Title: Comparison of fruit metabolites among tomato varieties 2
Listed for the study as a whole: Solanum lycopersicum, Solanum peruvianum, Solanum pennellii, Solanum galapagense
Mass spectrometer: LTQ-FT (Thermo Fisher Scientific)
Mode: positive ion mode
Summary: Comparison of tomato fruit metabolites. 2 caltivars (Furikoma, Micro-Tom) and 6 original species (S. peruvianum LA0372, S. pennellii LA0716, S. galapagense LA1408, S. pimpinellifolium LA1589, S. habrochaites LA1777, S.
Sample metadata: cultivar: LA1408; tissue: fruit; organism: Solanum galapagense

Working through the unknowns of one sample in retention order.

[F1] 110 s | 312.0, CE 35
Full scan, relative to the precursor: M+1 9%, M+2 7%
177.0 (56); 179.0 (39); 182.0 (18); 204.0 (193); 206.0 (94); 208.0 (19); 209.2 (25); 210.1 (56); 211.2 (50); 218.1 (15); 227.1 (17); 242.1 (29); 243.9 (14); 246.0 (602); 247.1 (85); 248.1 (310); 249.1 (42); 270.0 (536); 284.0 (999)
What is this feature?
Likely inorganic or metal-containing ion. This scan alone may not settle the call. Estimated probability 0.78.

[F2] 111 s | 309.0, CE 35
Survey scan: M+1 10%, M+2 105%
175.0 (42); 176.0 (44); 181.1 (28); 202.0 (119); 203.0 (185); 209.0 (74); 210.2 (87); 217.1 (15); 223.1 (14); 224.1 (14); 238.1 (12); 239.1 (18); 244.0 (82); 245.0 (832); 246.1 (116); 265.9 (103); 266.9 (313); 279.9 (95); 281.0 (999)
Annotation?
Likely siloxane background ion. This scan alone may not settle the call. Estimated probability 0.93.

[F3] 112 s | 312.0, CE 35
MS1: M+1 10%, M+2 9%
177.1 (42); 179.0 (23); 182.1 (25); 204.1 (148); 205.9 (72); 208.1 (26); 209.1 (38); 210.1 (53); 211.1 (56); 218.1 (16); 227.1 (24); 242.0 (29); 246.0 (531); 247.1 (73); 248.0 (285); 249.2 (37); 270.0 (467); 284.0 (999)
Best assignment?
Likely inorganic or metal-containing ion. This scan alone may not settle the call. Estimated probability 0.78.

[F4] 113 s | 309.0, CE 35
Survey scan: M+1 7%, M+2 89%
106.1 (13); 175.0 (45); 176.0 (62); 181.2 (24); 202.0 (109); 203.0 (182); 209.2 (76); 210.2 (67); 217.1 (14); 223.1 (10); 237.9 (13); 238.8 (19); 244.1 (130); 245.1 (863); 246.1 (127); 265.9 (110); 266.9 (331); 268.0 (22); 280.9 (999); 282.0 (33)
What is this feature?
Likely siloxane background ion. This scan alone may not settle the call. Estimated probability 0.93.

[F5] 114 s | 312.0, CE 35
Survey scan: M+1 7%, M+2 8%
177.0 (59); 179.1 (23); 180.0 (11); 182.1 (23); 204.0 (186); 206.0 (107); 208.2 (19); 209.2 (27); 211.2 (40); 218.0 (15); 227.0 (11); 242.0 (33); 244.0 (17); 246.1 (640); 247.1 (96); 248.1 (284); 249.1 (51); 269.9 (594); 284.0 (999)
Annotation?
Likely inorganic or metal-containing ion. This scan alone may not settle the call. Estimated probability 0.78.

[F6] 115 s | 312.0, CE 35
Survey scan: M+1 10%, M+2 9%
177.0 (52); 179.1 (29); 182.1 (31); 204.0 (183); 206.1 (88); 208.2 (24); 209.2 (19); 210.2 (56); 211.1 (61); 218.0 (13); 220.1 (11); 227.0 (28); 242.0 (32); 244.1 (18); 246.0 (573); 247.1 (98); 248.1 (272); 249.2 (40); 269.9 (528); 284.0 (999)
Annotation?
Likely inorganic or metal-containing ion. Estimated probability 0.80.

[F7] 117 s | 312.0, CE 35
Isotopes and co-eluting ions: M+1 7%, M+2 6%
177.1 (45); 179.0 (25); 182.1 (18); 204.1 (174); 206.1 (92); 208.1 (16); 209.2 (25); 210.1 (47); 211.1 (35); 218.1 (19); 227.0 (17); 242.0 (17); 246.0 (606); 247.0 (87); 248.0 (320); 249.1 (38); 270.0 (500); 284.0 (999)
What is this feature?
Likely inorganic or metal-containing ion. This scan alone may not settle the call. Estimated probability 0.78.

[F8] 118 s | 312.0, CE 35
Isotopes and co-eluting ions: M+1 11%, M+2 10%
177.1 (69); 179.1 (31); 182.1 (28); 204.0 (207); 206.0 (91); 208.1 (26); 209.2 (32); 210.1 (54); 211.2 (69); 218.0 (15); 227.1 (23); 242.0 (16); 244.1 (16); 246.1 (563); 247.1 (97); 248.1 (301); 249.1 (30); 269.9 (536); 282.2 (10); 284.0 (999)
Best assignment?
Likely inorganic or metal-containing ion. This scan alone may not settle the call. Estimated probability 0.78.

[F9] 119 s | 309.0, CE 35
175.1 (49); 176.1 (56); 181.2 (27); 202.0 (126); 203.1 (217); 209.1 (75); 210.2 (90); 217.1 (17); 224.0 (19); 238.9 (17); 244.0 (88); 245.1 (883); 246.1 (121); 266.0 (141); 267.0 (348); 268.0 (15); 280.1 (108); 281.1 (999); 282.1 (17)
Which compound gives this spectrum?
Likely siloxane background ion. This scan alone may not settle the call. Estimated probability 0.93.

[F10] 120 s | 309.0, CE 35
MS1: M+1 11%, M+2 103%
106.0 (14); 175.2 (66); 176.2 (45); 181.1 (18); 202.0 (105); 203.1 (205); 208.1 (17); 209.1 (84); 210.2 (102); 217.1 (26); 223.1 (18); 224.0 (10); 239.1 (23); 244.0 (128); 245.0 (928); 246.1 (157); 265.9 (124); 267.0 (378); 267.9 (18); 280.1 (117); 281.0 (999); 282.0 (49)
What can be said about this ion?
Likely siloxane background ion. This scan alone may not settle the call. Estimated probability 0.93.

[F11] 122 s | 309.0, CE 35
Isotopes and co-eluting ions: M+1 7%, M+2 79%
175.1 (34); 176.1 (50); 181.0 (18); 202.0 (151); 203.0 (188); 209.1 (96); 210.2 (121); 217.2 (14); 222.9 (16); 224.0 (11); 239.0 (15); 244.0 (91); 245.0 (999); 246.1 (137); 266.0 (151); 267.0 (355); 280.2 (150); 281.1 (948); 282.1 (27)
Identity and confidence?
Likely siloxane background ion. This scan alone may not settle the call. Estimated probability 0.93.

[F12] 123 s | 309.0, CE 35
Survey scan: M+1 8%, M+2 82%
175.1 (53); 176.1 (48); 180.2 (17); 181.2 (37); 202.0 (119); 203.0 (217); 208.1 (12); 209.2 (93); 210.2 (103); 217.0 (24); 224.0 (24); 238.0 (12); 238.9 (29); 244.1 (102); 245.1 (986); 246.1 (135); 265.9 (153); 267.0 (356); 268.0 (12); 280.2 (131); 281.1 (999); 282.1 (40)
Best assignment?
Likely siloxane background ion. This scan alone may not settle the call. Estimated probability 0.93.

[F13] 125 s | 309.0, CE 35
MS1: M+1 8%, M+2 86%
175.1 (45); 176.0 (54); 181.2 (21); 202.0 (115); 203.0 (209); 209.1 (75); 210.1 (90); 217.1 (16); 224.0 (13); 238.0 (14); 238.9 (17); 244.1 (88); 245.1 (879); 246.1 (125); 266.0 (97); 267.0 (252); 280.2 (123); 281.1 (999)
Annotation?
Likely siloxane background ion. This scan alone may not settle the call. Estimated probability 0.93.

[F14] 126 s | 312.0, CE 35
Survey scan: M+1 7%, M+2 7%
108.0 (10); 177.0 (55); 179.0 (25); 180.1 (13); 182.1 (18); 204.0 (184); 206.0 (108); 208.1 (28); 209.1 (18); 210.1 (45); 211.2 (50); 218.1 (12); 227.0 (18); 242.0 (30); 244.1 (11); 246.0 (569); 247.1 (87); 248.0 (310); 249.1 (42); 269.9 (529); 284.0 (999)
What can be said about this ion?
Likely inorganic or metal-containing ion. This scan alone may not settle the call. Estimated probability 0.78.

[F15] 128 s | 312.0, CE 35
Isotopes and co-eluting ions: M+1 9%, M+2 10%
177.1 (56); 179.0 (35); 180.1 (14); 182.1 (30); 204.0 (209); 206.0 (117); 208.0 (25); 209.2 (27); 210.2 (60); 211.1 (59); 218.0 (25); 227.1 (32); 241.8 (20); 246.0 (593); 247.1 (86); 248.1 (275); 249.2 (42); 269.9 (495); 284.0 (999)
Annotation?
Likely inorganic or metal-containing ion. This scan alone may not settle the call. Estimated probability 0.78.

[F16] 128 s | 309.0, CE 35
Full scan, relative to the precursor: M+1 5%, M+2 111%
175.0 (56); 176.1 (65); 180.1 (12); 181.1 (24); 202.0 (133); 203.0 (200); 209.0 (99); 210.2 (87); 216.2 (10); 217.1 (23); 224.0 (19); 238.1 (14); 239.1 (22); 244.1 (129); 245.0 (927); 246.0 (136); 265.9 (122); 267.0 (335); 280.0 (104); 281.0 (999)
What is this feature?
Likely siloxane background ion. This scan alone may not settle the call. Estimated probability 0.93.

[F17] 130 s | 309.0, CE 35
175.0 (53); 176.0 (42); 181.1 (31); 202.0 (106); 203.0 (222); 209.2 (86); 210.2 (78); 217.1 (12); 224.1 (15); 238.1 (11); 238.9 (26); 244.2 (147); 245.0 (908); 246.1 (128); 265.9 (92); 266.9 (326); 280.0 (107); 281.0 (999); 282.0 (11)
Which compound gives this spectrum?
Likely siloxane background ion. This scan alone may not settle the call. Estimated probability 0.93.

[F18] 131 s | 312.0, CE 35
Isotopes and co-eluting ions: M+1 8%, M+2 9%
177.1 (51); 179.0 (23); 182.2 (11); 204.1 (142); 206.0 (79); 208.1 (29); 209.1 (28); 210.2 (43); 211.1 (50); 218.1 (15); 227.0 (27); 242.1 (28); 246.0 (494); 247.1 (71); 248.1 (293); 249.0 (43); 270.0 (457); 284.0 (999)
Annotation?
Likely inorganic or metal-containing ion. This scan alone may not settle the call. Estimated probability 0.78.

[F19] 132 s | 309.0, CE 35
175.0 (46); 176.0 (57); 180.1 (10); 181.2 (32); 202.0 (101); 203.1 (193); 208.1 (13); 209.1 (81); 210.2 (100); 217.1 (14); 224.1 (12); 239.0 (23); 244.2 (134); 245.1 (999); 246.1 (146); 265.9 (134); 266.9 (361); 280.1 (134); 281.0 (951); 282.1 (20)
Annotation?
Likely siloxane background ion. This scan alone may not settle the call. Estimated probability 0.93.

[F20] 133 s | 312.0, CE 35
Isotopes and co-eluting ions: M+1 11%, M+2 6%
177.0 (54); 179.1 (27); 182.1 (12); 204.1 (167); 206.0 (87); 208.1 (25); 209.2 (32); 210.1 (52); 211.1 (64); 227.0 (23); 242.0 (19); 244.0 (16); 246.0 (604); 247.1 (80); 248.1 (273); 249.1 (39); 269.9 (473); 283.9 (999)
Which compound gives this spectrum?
Likely inorganic or metal-containing ion. This scan alone may not settle the call. Estimated probability 0.78.

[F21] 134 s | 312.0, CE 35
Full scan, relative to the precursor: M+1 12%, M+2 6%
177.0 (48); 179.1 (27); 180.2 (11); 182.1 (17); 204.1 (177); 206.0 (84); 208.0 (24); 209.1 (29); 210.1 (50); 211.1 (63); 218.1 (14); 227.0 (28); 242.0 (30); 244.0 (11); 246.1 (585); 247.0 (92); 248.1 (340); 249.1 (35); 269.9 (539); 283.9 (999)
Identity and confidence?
Likely inorganic or metal-containing ion. This scan alone may not settle the call. Estimated probability 0.78.

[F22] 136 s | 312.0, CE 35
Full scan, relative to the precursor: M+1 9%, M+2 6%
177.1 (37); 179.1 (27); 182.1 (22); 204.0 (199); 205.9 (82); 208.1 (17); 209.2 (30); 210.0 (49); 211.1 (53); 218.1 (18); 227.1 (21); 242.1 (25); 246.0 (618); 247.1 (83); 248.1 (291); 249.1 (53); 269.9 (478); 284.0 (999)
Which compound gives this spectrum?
Likely inorganic or metal-containing ion. This scan alone may not settle the call. Estimated probability 0.78.
